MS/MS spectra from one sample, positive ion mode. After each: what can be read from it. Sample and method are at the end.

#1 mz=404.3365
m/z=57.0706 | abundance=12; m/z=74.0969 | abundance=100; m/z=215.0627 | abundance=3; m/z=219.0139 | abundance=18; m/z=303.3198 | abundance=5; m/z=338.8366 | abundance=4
Ion formula probably C22H46NO5+. Estimated probability 0.52. Retention 3.7 min.
Peak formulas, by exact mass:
m/z 74.0969 C4H12N+
m/z 57.0706 C4H9+

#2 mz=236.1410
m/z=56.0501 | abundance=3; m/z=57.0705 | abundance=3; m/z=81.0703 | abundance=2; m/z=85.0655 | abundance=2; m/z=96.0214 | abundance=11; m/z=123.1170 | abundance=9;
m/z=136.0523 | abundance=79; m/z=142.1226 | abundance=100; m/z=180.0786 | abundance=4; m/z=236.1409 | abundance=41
Small ions: 142.1226 C8H16NO+, 123.1170 C9H15+. No formula scored well. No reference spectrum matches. Retention 2.9 min.

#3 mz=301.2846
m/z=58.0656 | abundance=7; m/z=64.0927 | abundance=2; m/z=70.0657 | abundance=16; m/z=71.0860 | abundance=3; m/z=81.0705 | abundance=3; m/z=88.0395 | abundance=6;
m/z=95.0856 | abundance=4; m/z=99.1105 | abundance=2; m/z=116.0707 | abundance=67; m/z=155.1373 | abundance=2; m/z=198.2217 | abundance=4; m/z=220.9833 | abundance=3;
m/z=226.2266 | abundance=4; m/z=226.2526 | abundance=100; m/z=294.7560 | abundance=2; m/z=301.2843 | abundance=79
Tentatively 2-[3-(dodecylamino)propylamino]acetic acid, CCCCCCCCCCCCNCCCNCC(=O)O or a related isomer (C17H36N2O2, [M+H]+). Class: Carboxylic acids and derivatives. Estimated probability 0.56. Retention 3.4 min.
Peak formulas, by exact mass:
m/z 301.2843 precursor
m/z 226.2526 C15H32N+ loss of C2H5NO2
m/z 198.2217 C13H28N+
m/z 116.0707 C5H10NO2+
m/z 88.0395 C3H6NO2+
m/z 70.0657 C4H8N+
m/z 58.0656 C3H8N+
Candidates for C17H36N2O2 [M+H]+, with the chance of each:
2-[3-(dodecylamino)propylamino]acetic acid, CCCCCCCCCCCCNCCCNCC(=O)O 0.56
other 0.44

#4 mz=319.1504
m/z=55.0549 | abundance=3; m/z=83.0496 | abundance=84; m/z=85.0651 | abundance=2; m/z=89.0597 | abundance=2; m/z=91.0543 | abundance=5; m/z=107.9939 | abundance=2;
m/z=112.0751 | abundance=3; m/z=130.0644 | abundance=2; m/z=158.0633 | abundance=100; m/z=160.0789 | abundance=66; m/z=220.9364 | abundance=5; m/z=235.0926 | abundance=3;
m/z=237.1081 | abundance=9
The ion at 160.0789 would be the monomer if this is a proton-bound dimer. Small ions: 91.0543 C7H7+, 83.0496 C5H7O+. No formula scored well. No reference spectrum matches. Retention 3.7 min.

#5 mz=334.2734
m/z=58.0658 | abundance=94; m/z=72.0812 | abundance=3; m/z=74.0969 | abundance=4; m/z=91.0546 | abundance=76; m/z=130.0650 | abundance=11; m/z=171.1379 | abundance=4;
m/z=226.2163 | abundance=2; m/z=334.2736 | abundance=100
C21H36NO2+; most likely C21H36NO2 as [M]+. No structure assigned. Class: Benzene and substituted derivatives. Estimated probability 0.81. Retention 3.1 min.
Peak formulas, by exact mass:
m/z 334.2736 precursor
m/z 171.1379 C10H19O2+
m/z 130.0650 C9H8N+
m/z 91.0546 C7H7+
m/z 74.0969 C4H12N+
m/z 58.0658 C3H8N+

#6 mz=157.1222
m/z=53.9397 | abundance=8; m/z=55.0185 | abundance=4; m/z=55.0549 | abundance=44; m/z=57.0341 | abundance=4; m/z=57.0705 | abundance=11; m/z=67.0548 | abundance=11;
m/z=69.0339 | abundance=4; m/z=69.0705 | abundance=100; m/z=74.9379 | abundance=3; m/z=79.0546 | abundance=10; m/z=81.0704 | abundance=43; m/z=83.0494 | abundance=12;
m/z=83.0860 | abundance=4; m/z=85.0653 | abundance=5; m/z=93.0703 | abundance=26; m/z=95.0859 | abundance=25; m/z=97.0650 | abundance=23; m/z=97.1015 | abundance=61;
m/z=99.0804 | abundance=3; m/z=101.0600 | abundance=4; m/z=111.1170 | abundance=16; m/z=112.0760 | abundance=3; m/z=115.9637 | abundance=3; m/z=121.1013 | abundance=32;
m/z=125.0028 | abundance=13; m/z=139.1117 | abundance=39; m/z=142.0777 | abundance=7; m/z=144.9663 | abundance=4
Tentatively Delta-nonalactone, CCCCC1CCCC(=O)O1 or a related isomer (C9H16O2, [M+H]+). Class: Lactones. Estimated probability 0.50. Retention 3.2 min.
Peak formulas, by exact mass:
m/z 139.1117 C9H15O+ loss of H2O
m/z 121.1013 C9H13+ loss of 2 H2O
m/z 111.1170 C8H15+ loss of CH2O2
m/z 101.0600 C5H9O2+ loss of C4H8
m/z 97.1015 C7H13+ loss of C2H4O2
m/z 97.0650 C6H9O+ loss of C3H8O
m/z 95.0859 C7H11+ loss of C2H6O2
m/z 93.0703 C7H9+ loss of C2H8O2
m/z 85.0653 C5H9O+ loss of C4H8O
m/z 83.0494 C5H7O+ loss of C4H10O
m/z 81.0704 C6H9+ loss of C3H8O2
m/z 79.0546 C6H7+ loss of C3H10O2
m/z 69.0705 C5H9+ loss of C4H8O2
m/z 67.0548 C5H7+ loss of C4H10O2
m/z 57.0705 C4H9+
m/z 57.0341 C3H5O+
m/z 55.0549 C4H7+
Candidates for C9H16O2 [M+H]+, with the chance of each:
Delta-nonalactone, CCCCC1CCCC(=O)O1 0.14
-Nonanolactone, CCCCCC1CCC(=O)O1 0.14
3-Methyl-4-octanolide, CCCCC1OC(=O)CC1C 0.05
4-Hydroxynonenal, CCCCCC(O)C=CC=O 0.03
other 0.64

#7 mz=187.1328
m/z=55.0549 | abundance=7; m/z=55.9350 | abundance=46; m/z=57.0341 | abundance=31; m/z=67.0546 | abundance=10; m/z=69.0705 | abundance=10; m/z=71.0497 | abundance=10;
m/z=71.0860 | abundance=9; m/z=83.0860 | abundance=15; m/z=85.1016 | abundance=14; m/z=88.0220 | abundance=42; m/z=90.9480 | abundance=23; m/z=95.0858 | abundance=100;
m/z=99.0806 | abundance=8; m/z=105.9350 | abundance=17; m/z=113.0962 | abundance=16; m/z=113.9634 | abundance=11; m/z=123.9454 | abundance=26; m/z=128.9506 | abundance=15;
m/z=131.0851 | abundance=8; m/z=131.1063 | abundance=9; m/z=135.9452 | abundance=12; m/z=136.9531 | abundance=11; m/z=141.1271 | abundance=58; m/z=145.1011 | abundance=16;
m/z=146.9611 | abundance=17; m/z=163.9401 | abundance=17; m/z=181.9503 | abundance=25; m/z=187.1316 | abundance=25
C10H19O3+; most likely C10H18O3 as [M+H]+. No structure assigned. Retention 3.0 min.

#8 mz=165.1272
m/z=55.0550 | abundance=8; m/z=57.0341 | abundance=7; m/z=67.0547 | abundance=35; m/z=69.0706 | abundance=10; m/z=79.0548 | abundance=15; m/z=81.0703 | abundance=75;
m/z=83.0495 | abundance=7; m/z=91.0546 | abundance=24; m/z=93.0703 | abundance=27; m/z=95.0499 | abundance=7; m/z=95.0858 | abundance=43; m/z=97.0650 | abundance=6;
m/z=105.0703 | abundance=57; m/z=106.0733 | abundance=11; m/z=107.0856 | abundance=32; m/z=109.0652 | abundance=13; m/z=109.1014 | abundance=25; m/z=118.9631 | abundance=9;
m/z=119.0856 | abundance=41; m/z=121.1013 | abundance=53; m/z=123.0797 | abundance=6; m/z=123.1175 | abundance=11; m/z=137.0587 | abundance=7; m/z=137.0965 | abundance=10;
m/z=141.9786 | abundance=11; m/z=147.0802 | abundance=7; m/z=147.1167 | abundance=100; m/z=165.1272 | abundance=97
C11H17O+; most likely C11H16O as [M+H]+. No structure assigned. Class: Organooxygen compounds. Estimated probability 0.81. Retention 3.3 min.
Peak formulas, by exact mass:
m/z 165.1272 precursor
m/z 147.1167 C11H15+ loss of H2O
m/z 137.0965 C9H13O+ loss of C2H4
m/z 123.1175 C9H15+ loss of C2H2O
m/z 121.1013 C9H13+ loss of C2H4O
m/z 119.0856 C9H11+ loss of C2H6O
m/z 109.1014 C8H13+ loss of C3H4O
m/z 109.0652 C7H9O+ loss of C4H8
m/z 107.0856 C8H11+ loss of C3H6O
m/z 105.0703 C8H9+ loss of C3H8O
m/z 97.0650 C6H9O+ loss of C5H8
m/z 95.0858 C7H11+ loss of C4H6O
m/z 95.0499 C6H7O+ loss of C5H10
m/z 93.0703 C7H9+ loss of C4H8O
m/z 91.0546 C7H7+ loss of C4H10O
m/z 83.0495 C5H7O+ loss of C6H10
m/z 81.0703 C6H9+ loss of C5H8O
m/z 79.0548 C6H7+ loss of C5H10O
m/z 69.0706 C5H9+ loss of C6H8O
m/z 67.0547 C5H7+ loss of C6H10O
m/z 57.0341 C3H5O+
m/z 55.0550 C4H7+
Candidates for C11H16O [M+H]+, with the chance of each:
bicyclo[5.3.1]undec-7-en-2-one, O=C1CCCCC2=CCCC1C2 0.10
other 0.90

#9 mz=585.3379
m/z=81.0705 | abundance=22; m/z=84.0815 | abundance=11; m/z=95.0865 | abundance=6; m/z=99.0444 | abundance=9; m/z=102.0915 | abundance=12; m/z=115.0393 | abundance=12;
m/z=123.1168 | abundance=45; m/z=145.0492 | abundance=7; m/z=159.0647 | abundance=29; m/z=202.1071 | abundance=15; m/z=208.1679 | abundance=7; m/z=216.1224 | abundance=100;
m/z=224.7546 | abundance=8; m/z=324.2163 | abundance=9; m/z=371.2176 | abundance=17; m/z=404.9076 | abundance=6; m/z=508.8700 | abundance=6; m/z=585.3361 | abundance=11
Ion formula probably C29H49N2O10+. Estimated probability 0.58. Retention 3.8 min.
Peak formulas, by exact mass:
m/z 585.3361 precursor
m/z 371.2176 C18H31N2O6+
m/z 202.1071 C9H16NO4+
m/z 159.0647 C7H11O4+
m/z 145.0492 C6H9O4+
m/z 123.1168 C9H15+
m/z 115.0393 C5H7O3+
m/z 102.0915 C5H12NO+
m/z 99.0444 C5H7O2+
m/z 95.0865 C7H11+
m/z 84.0815 C5H10N+
m/z 81.0705 C6H9+

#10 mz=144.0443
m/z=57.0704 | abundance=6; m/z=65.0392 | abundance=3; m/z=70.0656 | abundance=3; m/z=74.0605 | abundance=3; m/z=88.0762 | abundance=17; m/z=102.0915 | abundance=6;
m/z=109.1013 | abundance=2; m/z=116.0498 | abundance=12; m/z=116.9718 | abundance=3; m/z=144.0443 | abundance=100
Ion formula C9H6NO+; adduct and structure open. Retention 3.1 min.

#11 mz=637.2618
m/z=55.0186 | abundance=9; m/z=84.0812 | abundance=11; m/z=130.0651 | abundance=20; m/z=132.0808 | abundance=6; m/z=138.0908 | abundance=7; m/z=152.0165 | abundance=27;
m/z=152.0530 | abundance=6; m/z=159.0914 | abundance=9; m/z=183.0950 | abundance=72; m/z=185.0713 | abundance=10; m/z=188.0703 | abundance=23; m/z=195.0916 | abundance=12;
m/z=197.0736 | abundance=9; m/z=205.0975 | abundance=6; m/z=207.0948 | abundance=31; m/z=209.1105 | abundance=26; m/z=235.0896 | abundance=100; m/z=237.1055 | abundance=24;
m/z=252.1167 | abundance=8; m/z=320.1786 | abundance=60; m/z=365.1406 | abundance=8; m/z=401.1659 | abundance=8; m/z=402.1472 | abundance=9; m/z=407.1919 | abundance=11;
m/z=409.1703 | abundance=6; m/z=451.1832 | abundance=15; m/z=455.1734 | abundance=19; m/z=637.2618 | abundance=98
Small ions: 132.0808 C9H10N+, 130.0651 C9H8N+, 84.0812 C5H10N+. No formula scored well. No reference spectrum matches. Retention 3.7 min.

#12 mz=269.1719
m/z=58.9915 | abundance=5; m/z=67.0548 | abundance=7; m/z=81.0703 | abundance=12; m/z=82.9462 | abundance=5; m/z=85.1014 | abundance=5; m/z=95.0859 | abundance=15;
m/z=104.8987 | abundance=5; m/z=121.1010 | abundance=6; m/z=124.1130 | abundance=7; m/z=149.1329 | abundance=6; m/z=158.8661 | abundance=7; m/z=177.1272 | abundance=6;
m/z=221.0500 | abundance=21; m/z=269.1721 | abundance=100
Small ions: 85.1014 C6H13+, 67.0548 C5H7+. No formula scored well. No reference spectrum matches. Retention 3.3 min.

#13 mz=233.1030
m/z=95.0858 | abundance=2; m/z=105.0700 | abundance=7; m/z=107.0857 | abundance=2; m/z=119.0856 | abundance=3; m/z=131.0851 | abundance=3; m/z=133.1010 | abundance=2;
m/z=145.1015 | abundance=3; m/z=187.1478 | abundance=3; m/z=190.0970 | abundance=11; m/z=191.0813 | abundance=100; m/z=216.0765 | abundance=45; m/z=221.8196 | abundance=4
C11H13N4O2+; most likely C11H12N4O2 as [M+H]+. No structure assigned. Estimated probability 0.87. Retention 3.0 min.
Peak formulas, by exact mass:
m/z 216.0765 C11H10N3O2+ loss of NH3
m/z 191.0813 C10H11N2O2+ loss of CH2N2
m/z 190.0970 C10H12N3O+ loss of HNCO
m/z 105.0700 C8H9+

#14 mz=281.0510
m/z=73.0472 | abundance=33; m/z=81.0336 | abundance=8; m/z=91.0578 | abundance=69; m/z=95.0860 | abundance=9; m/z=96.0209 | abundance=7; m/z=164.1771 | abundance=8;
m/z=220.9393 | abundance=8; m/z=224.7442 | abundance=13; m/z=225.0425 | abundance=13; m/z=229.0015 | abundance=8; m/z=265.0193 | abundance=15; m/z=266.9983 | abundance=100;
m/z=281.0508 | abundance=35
Likely siloxane background ion. Estimated probability 0.95. Retention 3.2 min.

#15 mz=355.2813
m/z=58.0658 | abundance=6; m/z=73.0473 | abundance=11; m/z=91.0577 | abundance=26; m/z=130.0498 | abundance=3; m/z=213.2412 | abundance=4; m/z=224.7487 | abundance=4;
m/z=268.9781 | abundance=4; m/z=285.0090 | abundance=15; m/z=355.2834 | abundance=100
Likely siloxane background ion. Estimated probability 0.95. Retention 3.8 min.

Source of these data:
Species: Streptomyces sp.
MS platform: Q Exactive HF
Data set: Tuebingen Natural Product discover Class
